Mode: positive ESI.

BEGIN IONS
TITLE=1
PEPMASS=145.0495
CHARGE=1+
53.0390 4
55.0181 6 C3H3O+ loss of C3H6O3
56.0215 2
57.0338 3
61.0286 1
69.0337 2
70.0652 2
71.0128 1
71.0492 21 C4H7O+ loss of C2H2O3
71.0686 3
73.0107 2
81.0334 7 C5H5O+ loss of CH2O2 + H2O
83.0126 3
84.0808 2
85.0285 13 C4H5O2+ loss of C2H4O2
85.0479 2
98.0600 24
99.0441 76 C5H7O2+ loss of CH2O2
99.0633 100
101.0234 2
116.9664 2
121.9663 4
122.0194 8
126.9550 1
127.0389 23 C6H7O3+ loss of H2O
145.0505 23 C6H9O4+ precursor
END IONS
Ion formula probably C6H9O4+. tR 434 s.

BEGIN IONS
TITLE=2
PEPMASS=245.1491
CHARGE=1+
86.0600 4
86.0964 48 C5H12N+
132.0655 100 C5H10NO3+
245.1493 16 C11H21N2O4+ precursor
END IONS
[M+H]+ of C11H20N2O4; probably CC(C)CC(N)C(=O)N1CC(O)CC1C(=O)O or a near isomer. Likely class: Carboxylic acids and derivatives. tR 444 s.
Ranked candidates for C11H20N2O4 [M+H]+: CC(C)CC(N)C(=O)N1CC(O)CC1C(=O)O, p=70%; isoleucyl-hydroxyproline, CCC(C)C(N)C(=O)N1CC(O)CC1C(=O)O, p=13%; something else, p=17%

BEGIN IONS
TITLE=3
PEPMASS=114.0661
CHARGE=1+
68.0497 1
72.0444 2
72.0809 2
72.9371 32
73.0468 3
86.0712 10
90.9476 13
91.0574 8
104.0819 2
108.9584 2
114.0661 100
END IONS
Ion formula probably C4H8N3O+. May be an in-source fragment. tR 445 s.

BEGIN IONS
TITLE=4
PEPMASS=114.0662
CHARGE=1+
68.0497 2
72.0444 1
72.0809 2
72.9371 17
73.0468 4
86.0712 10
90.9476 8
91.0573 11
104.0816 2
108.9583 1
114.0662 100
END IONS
Ion formula probably C4H8N3O+. This spectrum alone may not be enough to confirm it. tR 460 s.

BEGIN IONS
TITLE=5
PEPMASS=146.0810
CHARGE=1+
55.0545 10 C4H7+ loss of C2H5NO3
56.0497 6 C3H6N+ loss of C3H6O3
58.9952 4
61.0109 7
65.0058 3
71.0491 6 C4H7O+ loss of C2H5NO2
76.0216 14
76.0393 10 C2H6NO2+ loss of C4H6O
81.0335 3
82.0651 17 C5H8N+ loss of CH2O2 + H2O
86.0599 3
86.0962 4
87.0262 6
98.0599 8 C5H8NO+ loss of CH4O2
100.0216 18
100.0473 9
100.0756 86 C5H10NO+ loss of CH2O2
101.0417 5
101.0593 4 C5H9O2+ loss of CH3NO
105.0005 4
118.0651 8
128.0705 24 C6H10NO2+ loss of H2O
146.0811 100 C6H12NO3+ precursor
END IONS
C6H12NO3+; most likely C6H11NO3 as [M+H]+. No structure assigned. Likely class: Carboxylic acids and derivatives. tR 461 s.
Ranked candidates for C6H11NO3 [M+H]+: O=C(O)C1CCC(O)CN1, p=11%; 2-[[(E)-4-hydroxybut-2-en-2-yl]amino]acetic acid, CC(=CCO)NCC(=O)O, p=6%; 6-amino-2-oxohexanoic acid, NCCCCC(=O)C(=O)O, p=4%; something else, p=79%

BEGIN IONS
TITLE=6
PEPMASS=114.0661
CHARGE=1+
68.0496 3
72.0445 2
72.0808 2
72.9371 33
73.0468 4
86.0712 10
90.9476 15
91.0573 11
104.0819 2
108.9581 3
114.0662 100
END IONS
Ion formula probably C4H8N3O+. This spectrum alone may not be enough to confirm it. tR 467 s.

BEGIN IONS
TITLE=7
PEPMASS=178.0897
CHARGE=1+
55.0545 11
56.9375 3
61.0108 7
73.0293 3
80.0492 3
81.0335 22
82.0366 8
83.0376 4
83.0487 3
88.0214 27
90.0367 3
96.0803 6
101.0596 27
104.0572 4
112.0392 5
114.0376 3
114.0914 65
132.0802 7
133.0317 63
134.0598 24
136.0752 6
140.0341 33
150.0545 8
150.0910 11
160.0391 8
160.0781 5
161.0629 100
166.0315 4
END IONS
Mass differences fit NH3 to 161.0629, C2H7N to 133.0317. Tentative formulas, best first: C7H16NO2S+, score 0.90. The first would be C7H15NO2S as [M+H]+. If C7H16NO2S+: fragment formulas: 161.0629 C7H13O2S+, 160.0781 C7H14NOS+, 133.0317 C5H9O2S+, 114.0914 C6H12NO+, 101.0596 C5H9O2+, 96.0803 C6H10N+, 88.0214 C3H6NS+, 81.0335 C5H5O+, 61.0108 C2H5S+, 55.0545 C4H7+. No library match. tR 467 s.

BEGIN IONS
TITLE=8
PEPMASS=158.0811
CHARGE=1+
70.0652 96 C4H8N+ pyrrolinium (proline/pyrrolidine immonium)
97.0076 1
98.0600 2
106.9920 2
112.0215 5
112.0756 100 C6H10NO+ loss of CH2O2
113.0294 3
116.0705 36 C5H10NO2+ loss of C2H2O
125.0023 7
140.0707 6 C7H10NO2+ loss of H2O
141.0695 1
143.0034 2
143.0729 7
158.0814 22 C7H12NO3+ precursor
END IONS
[M+H]+ of C7H11NO3, probably N-acetylproline, CC(=O)N1CCCC1C(=O)O. Likely class: Carboxylic acids and derivatives. tR 475 s.
Ranked candidates for C7H11NO3 [M+H]+: N-acetylproline, CC(=O)N1CCCC1C(=O)O, p=81%; something else, p=19%

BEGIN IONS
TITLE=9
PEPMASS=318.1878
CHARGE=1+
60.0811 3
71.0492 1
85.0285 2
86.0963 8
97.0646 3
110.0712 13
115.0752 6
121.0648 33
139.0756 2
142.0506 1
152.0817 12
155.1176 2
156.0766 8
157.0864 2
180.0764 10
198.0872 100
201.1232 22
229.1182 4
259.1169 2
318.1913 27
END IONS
Fragments with one fitting formula: 121.0648 C8H9O+, 115.0752 C6H11O2+, 110.0712 C5H8N3+, 86.0963 C5H12N+. No formula scored well. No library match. tR 476 s.

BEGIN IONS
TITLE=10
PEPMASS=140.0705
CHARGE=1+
57.9351 8
68.0498 3 C4H6N+ loss of C3H4O2
70.0652 30 C4H8N+ loss of C3H2O2
70.9417 3
80.0494 8 C5H6N+ loss of C2H4O2
80.9450 4
81.0698 3 C6H9+ loss of CHNO2
94.0652 22 C6H8N+ loss of CH2O2
95.0731 3
96.0526 4
96.0811 4 C6H10N+ loss of CO2
98.0599 12 C5H8NO+ loss of C2H2O
98.0965 4
98.9556 3
98.9840 13
108.0445 29 C6H6NO+ loss of CH4O
111.9682 5
112.0389 4 C5H6NO2+ loss of C2H4
112.0586 4
112.0757 25 C6H10NO+ loss of CO
116.9658 26
116.9721 47
122.0235 4
122.0321 4
122.0600 34 C7H8NO+ loss of H2O
125.0234 8
138.0550 51
140.0706 100 C7H10NO2+ precursor
END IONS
Ion formula C7H10NO2+; adduct and structure open. May be an in-source fragment. tR 477 s.

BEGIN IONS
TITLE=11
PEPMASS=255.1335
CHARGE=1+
81.0335 2
84.0444 7 C4H6NO+
84.0806 15 C5H10N+
85.0284 7 C4H5O2+
94.0650 4 C6H8N+
96.0807 2
109.0285 11 C6H5O2+
112.0395 4
122.0313 3
129.0656 4
130.0499 25 C5H8NO3+
130.0862 7 C6H12NO2+
148.1120 55 C10H14N+
150.0914 39 C9H12NO+
158.0964 7 C11H12N+ loss of CH7NO4
163.1235 3
167.1181 9 C9H15N2O+ loss of C3H4O3
175.1228 100 C11H15N2+ loss of CH4O4
176.1073 5 C11H14NO+ loss of CH5NO3
191.1173 3
192.0649 5 C10H10NO3+ loss of C2H9NO
192.1018 9 C11H14NO2+ loss of CH5NO2
196.0607 6 C9H10NO4+ loss of C3H9N
209.1284 9 C11H17N2O2+ loss of CH2O2
213.1233 43 C10H17N2O3+ loss of C2H2O
219.1124 13 C12H15N2O2+ loss of 2 H2O
237.1228 15 C12H17N2O3+ loss of H2O
255.1339 54 C12H19N2O4+ precursor
END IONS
Tentatively pyrraline, NC(CCCCn1c(C=O)ccc1CO)C(=O)O or a related isomer (C12H18N2O4, [M+H]+). tR 478 s.
Ranked candidates for C12H18N2O4 [M+H]+: pyrraline, NC(CCCCn1c(C=O)ccc1CO)C(=O)O, p=30%; CCCCC(N)(C(=O)O)n1c(C=O)ccc1CO, p=12%; something else, p=58%

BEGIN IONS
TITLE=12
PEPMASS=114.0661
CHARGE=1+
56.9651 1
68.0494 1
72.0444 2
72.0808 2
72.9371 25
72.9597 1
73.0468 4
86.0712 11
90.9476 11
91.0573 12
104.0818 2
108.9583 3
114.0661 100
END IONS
Ion formula probably C4H8N3O+. This spectrum alone may not be enough to confirm it. tR 482 s.

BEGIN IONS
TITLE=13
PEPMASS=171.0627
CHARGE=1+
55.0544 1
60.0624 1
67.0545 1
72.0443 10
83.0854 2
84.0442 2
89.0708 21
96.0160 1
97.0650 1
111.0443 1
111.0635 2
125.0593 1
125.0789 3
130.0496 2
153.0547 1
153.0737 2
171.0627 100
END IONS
Ion formula probably C6H12NaO4+. tR 484 s.

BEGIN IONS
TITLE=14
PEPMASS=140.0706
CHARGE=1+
54.9473 2
56.9650 3
57.9350 8
67.0544 5 C5H7+ loss of C2H3NO2
69.0699 69 C5H9+ loss of C2HNO2
70.0651 9 C4H8N+ loss of C3H2O2
70.9417 3
80.9449 5
84.0808 16 C5H10N+ loss of C2O2
94.0650 26 C6H8N+ loss of CH2O2
95.0490 7 C6H7O+ loss of CH3NO
96.0441 13 C5H6NO+ loss of C2H4O
97.0648 5 C6H9O+ loss of HNCO
98.0601 7 C5H8NO+ loss of C2H2O
98.0680 4
98.9556 2
98.9615 3
98.9841 16
111.9683 4
112.0215 4
112.0392 3
112.0757 56 C6H10NO+ loss of CO
116.9659 45
116.9720 47
122.0601 33 C7H8NO+ loss of H2O
129.9789 4
138.0549 36
140.0705 100 C7H10NO2+ precursor
END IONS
Ion formula probably C7H10NO2+. tR 487 s.

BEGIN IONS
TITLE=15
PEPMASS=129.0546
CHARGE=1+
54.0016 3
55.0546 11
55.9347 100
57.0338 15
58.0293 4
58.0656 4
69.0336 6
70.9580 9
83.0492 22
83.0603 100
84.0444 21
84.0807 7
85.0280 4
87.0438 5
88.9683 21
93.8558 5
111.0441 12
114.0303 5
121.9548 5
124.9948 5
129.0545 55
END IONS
Ion formula probably C6H9O3+. A better scan would help confirm this. tR 492 s.

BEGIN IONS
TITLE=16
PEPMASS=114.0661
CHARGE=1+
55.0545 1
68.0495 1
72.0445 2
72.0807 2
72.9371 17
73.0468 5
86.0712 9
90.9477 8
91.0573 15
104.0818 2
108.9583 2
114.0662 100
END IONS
Ion formula probably C4H8N3O+. This spectrum alone may not be enough to confirm it. tR 494 s.

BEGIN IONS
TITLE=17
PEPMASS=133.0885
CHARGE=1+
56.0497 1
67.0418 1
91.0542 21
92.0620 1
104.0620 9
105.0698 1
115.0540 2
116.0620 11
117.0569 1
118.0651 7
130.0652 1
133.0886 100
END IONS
Mass differences fit NH3 to 116.0620. Fragments with one fitting formula: 118.0651 C8H8N+, 105.0698 C8H9+, 91.0542 C7H7+. Commonly read as 91.0542 (benzyl or tropylium), though other structures fit. No formula scored well. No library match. tR 499 s.

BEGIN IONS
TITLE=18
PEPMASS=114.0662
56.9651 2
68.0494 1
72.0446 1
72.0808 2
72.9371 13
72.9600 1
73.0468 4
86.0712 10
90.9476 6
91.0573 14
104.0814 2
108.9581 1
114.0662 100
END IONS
Ion formula probably C4H8N3O+. This spectrum alone may not be enough to confirm it. tR 501 s.

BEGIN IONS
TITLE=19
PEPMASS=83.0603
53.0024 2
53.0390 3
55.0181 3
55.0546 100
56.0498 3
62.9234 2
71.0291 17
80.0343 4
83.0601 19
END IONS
C4H7N2+; most likely C4H6N2 as [M+H]+. No structure assigned. tR 501 s.

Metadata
Organism: Homo sapiens
Preparation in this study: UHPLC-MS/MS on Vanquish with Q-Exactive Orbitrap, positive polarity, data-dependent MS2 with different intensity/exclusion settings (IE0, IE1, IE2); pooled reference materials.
Run details: treatment: nonsmokers; material: urine; method: LC-MS/MS positive, data-dependent MS2 setting IE1
Title: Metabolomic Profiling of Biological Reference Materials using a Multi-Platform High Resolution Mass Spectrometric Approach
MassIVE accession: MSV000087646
